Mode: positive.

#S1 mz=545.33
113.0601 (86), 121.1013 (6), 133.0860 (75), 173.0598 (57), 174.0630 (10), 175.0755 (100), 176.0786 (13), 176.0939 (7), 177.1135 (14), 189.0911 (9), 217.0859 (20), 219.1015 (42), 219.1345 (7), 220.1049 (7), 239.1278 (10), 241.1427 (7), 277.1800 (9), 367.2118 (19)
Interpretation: Low-mass fragments fit 121.1013 C9H13+, 113.0601 C6H9O2+. No confident formula. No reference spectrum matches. tR 622 s.

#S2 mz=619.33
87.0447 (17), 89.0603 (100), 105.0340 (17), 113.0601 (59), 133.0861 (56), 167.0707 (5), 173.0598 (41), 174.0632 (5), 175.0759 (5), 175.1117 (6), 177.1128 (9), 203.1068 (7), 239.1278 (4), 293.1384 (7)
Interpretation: Low-mass fragments fit 113.0601 C6H9O2+, 89.0603 C4H9O2+, 87.0447 C4H7O2+. No confident formula. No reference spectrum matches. tR 622 s.

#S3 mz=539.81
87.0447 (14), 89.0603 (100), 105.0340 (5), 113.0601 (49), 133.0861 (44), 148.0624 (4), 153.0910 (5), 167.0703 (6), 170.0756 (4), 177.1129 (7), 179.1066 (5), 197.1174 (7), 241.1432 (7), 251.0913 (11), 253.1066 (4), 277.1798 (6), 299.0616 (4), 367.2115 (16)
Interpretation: Low-mass fragments fit 113.0601 C6H9O2+, 89.0603 C4H9O2+, 87.0447 C4H7O2+. No confident formula. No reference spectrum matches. tR 620 s.

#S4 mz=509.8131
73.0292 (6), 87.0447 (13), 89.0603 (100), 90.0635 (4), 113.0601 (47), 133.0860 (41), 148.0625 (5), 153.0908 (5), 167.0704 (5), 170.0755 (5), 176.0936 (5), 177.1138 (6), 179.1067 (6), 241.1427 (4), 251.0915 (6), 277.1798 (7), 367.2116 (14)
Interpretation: Low-mass fragments fit 148.0625 C6H6N5+, 113.0601 C6H9O2+, 89.0603 C4H9O2+, 87.0447 C4H7O2+, 73.0292 C3H5O2+. No confident formula. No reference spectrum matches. tR 621 s.

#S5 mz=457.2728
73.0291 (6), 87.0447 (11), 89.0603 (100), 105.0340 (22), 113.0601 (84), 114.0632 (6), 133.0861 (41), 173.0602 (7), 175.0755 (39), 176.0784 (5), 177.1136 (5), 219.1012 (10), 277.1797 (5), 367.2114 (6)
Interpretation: Low-mass fragments fit 113.0601 C6H9O2+, 89.0603 C4H9O2+, 87.0447 C4H7O2+, 73.0291 C3H5O2+. No confident formula. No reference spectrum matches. tR 613 s.

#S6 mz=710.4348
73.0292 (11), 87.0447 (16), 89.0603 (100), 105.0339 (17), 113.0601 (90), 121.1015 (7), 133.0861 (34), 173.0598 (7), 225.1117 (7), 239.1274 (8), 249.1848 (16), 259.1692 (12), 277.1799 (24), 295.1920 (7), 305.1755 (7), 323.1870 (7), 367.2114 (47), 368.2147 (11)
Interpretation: Low-mass fragments fit 121.1015 C9H13+, 113.0601 C6H9O2+, 89.0603 C4H9O2+, 87.0447 C4H7O2+, 73.0292 C3H5O2+. No confident formula. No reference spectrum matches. tR 616 s.

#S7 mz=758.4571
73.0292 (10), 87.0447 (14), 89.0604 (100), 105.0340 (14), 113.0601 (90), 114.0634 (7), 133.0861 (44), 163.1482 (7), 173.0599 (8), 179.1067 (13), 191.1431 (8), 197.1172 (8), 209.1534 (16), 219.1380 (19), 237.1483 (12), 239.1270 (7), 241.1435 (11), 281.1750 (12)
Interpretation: Low-mass fragments fit 113.0601 C6H9O2+, 89.0604 C4H9O2+, 87.0447 C4H7O2+, 73.0292 C3H5O2+. No confident formula. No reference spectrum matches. tR 615 s.

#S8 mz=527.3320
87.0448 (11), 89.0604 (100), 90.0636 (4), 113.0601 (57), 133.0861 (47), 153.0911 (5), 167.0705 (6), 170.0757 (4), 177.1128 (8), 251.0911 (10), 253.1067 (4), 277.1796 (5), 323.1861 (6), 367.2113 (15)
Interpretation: Low-mass fragments fit 113.0601 C6H9O2+, 89.0604 C4H9O2+, 87.0448 C4H7O2+. No confident formula. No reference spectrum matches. tR 620 s.

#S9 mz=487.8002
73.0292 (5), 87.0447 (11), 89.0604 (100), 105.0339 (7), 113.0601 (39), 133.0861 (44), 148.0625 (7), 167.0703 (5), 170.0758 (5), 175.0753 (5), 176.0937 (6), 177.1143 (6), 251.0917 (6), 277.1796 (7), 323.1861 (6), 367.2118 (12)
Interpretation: Low-mass fragments fit 148.0625 C6H6N5+, 113.0601 C6H9O2+, 89.0604 C4H9O2+, 87.0447 C4H7O2+, 73.0292 C3H5O2+. No confident formula. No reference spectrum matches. tR 619 s.

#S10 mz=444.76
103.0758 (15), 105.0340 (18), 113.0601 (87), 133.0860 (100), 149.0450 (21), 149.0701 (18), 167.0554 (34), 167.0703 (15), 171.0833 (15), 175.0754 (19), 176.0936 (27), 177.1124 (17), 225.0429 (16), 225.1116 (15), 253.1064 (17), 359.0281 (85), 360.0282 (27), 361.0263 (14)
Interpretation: Low-mass fragments fit 113.0601 C6H9O2+, 103.0758 C5H11O2+. No confident formula. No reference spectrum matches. tR 619 s.

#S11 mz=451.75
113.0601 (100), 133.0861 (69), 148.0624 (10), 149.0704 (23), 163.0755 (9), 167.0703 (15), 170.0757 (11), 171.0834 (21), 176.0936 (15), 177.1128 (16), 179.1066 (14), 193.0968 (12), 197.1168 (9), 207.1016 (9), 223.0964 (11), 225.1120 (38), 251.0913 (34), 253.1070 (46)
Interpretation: Low-mass fragments fit 148.0624 C6H6N5+, 113.0601 C6H9O2+. No confident formula. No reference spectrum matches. tR 619 s.

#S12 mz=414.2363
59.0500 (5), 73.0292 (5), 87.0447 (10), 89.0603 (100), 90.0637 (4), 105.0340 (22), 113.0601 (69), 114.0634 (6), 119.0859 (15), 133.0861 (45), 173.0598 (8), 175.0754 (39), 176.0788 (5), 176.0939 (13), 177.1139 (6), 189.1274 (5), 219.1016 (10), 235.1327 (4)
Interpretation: Low-mass fragments fit 119.0859 C9H11+, 113.0601 C6H9O2+, 89.0603 C4H9O2+, 87.0447 C4H7O2+, 73.0292 C3H5O2+. No confident formula. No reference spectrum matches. tR 620 s.

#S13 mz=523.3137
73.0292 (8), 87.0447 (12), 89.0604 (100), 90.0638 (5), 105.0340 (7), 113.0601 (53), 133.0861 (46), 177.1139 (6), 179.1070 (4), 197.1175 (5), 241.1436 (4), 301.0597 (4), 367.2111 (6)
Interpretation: Low-mass fragments fit 113.0601 C6H9O2+, 89.0604 C4H9O2+, 87.0447 C4H7O2+, 73.0292 C3H5O2+. No confident formula. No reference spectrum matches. tR 617 s.

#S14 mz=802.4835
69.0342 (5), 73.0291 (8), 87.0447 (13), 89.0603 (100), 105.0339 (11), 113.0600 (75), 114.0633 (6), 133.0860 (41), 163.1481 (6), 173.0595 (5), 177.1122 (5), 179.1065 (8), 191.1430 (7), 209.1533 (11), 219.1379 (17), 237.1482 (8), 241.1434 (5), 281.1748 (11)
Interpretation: Low-mass fragments fit 113.0600 C6H9O2+, 89.0603 C4H9O2+, 87.0447 C4H7O2+, 73.0291 C3H5O2+, 69.0342 C4H5O+. No confident formula. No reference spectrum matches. tR 621 s.

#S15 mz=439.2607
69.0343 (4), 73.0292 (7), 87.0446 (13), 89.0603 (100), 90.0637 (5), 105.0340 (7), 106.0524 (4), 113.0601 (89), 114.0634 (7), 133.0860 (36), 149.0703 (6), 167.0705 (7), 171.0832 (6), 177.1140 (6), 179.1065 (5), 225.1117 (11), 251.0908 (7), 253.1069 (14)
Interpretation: Low-mass fragments fit 113.0601 C6H9O2+, 89.0603 C4H9O2+, 87.0446 C4H7O2+, 73.0292 C3H5O2+. No confident formula. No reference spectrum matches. tR 617 s.

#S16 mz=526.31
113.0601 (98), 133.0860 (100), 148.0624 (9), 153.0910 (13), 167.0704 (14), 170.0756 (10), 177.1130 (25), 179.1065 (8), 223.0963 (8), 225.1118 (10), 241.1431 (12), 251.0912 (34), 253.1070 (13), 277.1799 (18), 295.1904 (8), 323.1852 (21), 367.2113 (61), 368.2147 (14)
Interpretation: Low-mass fragments fit 148.0624 C6H6N5+, 113.0601 C6H9O2+. No confident formula. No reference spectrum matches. tR 621 s.

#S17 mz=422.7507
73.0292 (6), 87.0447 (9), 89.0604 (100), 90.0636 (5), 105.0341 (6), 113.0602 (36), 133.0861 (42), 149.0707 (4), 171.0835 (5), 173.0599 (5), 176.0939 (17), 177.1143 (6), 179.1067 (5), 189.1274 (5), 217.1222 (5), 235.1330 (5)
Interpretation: Low-mass fragments fit 113.0602 C6H9O2+, 89.0604 C4H9O2+, 87.0447 C4H7O2+, 73.0292 C3H5O2+. No confident formula. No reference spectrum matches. tR 619 s.

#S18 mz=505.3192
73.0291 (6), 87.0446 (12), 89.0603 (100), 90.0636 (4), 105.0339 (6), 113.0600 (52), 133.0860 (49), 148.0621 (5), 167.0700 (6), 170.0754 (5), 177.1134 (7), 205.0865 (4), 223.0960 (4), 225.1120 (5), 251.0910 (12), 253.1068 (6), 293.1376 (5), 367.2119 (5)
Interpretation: Low-mass fragments fit 113.0600 C6H9O2+, 89.0603 C4H9O2+, 87.0446 C4H7O2+, 73.0291 C3H5O2+. No confident formula. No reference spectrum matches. tR 621 s.

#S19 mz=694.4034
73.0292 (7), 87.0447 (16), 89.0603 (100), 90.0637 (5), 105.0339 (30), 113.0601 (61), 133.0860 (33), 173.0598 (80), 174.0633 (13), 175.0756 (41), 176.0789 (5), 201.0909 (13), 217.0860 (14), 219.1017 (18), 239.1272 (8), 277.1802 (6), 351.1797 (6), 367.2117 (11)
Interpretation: Low-mass fragments fit 113.0601 C6H9O2+, 89.0603 C4H9O2+, 87.0447 C4H7O2+, 73.0292 C3H5O2+. No confident formula. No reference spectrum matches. tR 620 s.

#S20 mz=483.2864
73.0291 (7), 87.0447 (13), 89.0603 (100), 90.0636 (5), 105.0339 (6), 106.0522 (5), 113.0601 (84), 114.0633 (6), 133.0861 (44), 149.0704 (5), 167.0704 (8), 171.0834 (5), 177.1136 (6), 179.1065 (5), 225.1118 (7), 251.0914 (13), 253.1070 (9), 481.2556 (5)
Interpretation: Low-mass fragments fit 113.0601 C6H9O2+, 89.0603 C4H9O2+, 87.0447 C4H7O2+, 73.0291 C3H5O2+. No confident formula. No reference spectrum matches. tR 619 s.

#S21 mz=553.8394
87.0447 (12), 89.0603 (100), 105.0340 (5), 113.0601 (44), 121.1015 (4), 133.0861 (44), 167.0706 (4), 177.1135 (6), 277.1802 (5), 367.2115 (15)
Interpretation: Low-mass fragments fit 113.0601 C6H9O2+, 89.0603 C4H9O2+, 87.0447 C4H7O2+. No confident formula. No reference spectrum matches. tR 622 s.

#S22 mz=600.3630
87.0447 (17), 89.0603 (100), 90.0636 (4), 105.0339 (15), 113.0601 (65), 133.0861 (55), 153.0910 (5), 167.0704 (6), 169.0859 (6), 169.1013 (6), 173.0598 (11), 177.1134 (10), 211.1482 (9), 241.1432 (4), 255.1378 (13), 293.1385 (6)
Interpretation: Low-mass fragments fit 113.0601 C6H9O2+, 89.0603 C4H9O2+, 87.0447 C4H7O2+. No confident formula. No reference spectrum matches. tR 619 s.

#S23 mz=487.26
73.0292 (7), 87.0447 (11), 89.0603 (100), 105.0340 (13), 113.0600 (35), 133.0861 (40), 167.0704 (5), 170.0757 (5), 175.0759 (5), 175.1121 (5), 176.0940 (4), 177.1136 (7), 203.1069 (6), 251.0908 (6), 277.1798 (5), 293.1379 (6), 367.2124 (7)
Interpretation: Low-mass fragments fit 113.0600 C6H9O2+, 89.0603 C4H9O2+, 87.0447 C4H7O2+, 73.0292 C3H5O2+. No confident formula. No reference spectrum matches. tR 613 s.

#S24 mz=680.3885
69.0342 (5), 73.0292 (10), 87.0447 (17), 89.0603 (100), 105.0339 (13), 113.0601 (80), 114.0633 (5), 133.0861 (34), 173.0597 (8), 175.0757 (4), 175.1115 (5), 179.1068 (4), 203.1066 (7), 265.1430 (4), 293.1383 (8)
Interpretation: Low-mass fragments fit 113.0601 C6H9O2+, 89.0603 C4H9O2+, 87.0447 C4H7O2+, 73.0292 C3H5O2+, 69.0342 C4H5O+. No confident formula. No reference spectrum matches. tR 622 s.

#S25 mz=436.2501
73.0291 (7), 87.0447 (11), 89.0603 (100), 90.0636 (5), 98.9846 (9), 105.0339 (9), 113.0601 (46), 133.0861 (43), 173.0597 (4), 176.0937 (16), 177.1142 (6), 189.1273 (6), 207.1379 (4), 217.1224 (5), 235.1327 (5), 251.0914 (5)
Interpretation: Low-mass fragments fit 113.0601 C6H9O2+, 89.0603 C4H9O2+, 87.0447 C4H7O2+, 73.0291 C3H5O2+. No confident formula. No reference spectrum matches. tR 622 s.

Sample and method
Species: Theonella swinhoei
Acquired on: Q Exactive
Preparation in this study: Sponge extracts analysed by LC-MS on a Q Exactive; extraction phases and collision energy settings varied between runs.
Study: Theonella swinhoei (white chemotype)
MassIVE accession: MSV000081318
